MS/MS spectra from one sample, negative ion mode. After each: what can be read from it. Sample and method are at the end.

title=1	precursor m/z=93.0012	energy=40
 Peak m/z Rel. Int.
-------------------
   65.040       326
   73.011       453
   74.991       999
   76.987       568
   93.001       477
Best ion formula, uncertain: C2H5O2S-. This ion alone may not settle the call. The spectrum may be mixed. RT = 7.6 min

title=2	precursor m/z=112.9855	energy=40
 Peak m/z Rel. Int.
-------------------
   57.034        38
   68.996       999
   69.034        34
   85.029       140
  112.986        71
[M-H]- of C2HF3O2, probably Trifluoroacetic acid, O=C(O)C(F)(F)F. Likely class: Carboxylic acids and derivatives. The spectrum may be mixed. RT = 7.6 min.
Peaks:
- 68.996: CF3- loss of CO2
- 112.986: C2F3O2- precursor
Ranked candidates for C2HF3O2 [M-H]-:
- Trifluoroacetic acid, O=C(O)C(F)(F)F 0.81
- none of these 0.19

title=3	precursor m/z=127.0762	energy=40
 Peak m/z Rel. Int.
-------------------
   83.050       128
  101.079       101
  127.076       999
C7H11O2-; most likely C7H12O2 as [M-H]-. No structure assigned. A better scan would help confirm this. RT = 7.6 min.
Peaks:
- 83.050: C5H7O- loss of C2H4O
- 127.076: C7H11O2- precursor
Ranked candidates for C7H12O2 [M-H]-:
- 2-heptenoic acid, CCCCC=CC(=O)O 0.31
- Cyclohexanecarboxylic acid, O=C(O)C1CCCCC1 0.13
- 3-Methyl-2-hexenoic acid, CCCC(C)=CC(=O)O 0.06
- none of these 0.50

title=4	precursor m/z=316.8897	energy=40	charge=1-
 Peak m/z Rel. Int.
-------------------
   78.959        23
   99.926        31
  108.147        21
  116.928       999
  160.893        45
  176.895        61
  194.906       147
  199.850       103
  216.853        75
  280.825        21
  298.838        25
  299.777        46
Likely inorganic or metal-containing ion. RT = 7.5 min

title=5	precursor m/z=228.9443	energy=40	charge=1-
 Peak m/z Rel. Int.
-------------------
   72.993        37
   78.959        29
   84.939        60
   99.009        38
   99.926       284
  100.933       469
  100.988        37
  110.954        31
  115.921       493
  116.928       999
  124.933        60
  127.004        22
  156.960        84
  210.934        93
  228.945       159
Likely inorganic or metal-containing ion. RT = 7.5 min

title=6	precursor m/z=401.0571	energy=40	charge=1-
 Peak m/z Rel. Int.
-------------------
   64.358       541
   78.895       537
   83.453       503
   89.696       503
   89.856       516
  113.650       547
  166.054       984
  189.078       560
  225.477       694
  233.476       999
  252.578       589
Best ion formula, uncertain: C12H17O15-. This ion alone may not settle the call. Some main peaks are unassigned, so the spectrum may be mixed. RT = 7.5 min

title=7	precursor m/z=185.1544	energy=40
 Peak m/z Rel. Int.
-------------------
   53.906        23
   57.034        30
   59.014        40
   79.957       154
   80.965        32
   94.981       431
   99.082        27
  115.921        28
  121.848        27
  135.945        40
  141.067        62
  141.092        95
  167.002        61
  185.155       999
Composition C11H21O2-; not identified further. The spectrum may be mixed. RT = 7.5 min

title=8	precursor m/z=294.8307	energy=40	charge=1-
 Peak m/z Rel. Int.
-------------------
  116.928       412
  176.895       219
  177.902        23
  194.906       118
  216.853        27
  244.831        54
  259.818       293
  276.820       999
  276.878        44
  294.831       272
Likely inorganic or metal-containing ion. RT = 7.5 min

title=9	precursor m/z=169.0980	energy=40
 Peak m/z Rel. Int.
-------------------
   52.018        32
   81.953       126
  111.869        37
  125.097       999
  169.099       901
Composition C8H13N2O2-; not identified further. The spectrum may be mixed. RT = 7.5 min

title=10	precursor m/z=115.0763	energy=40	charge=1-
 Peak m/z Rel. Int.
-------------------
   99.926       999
Composition C6H11O2-; not identified further. May be an in-source fragment. Some main peaks are unassigned, so the spectrum may be mixed. RT = 7.6 min

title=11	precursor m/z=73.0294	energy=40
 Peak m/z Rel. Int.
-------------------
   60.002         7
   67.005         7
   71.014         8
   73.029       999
C3H5O2-; most likely C3H6O2 as [M-H]-. No structure assigned. RT = 7.5 min

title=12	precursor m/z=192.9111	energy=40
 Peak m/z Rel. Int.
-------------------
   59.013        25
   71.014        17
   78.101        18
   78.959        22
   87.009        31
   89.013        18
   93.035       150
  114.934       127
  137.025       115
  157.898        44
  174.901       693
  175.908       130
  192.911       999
Likely inorganic or metal-containing ion. RT = 7.6 min

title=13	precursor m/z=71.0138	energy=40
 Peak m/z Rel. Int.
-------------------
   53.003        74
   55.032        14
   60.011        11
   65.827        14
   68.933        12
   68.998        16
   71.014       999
C3H3O2-; most likely C3H4O2 as [M-H]-. No structure assigned. RT = 7.6 min.
Peaks:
- 53.003: C3HO- loss of H2O
- 71.014: C3H3O2- precursor
Ranked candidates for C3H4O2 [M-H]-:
- Acrylic acid, C=CC(=O)O 0.30
- Malondialdehyde, O=CCC=O 0.10
- Methyl glyoxal, CC(=O)C=O 0.05
- none of these 0.55

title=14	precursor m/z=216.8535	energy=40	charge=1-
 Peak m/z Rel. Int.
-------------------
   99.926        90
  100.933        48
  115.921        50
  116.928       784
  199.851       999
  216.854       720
Likely inorganic or metal-containing ion. RT = 7.6 min

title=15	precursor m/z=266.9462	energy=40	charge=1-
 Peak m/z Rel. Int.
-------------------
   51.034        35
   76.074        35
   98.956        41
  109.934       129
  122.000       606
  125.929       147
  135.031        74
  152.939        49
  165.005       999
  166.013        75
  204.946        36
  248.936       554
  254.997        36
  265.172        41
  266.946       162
Precursor loses H2O to 248.936. RT = 7.6 min

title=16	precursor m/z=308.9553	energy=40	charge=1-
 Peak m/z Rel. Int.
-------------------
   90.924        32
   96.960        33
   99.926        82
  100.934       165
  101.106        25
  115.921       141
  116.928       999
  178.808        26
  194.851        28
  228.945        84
Likely inorganic or metal-containing ion. RT = 7.6 min

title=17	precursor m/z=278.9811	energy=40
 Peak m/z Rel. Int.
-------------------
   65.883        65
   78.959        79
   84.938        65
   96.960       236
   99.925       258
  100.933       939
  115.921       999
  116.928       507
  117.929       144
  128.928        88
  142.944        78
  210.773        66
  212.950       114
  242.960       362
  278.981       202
Likely inorganic or metal-containing ion. RT = 7.6 min

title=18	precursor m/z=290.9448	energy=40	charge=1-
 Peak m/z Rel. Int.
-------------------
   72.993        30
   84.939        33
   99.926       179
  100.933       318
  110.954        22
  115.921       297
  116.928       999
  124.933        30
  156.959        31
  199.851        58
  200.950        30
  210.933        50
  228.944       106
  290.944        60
Likely inorganic or metal-containing ion. RT = 7.5 min

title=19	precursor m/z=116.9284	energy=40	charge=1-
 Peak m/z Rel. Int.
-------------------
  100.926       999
Likely inorganic or metal-containing ion. RT = 7.5 min

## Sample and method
MS platform: Thermo Q Exactive HF-X Orbitrap
Study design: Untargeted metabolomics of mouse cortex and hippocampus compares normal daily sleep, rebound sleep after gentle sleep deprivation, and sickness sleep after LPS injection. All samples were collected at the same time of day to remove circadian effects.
Run type: pooled QC
Method: data-dependent MS/MS, negative mode
Sample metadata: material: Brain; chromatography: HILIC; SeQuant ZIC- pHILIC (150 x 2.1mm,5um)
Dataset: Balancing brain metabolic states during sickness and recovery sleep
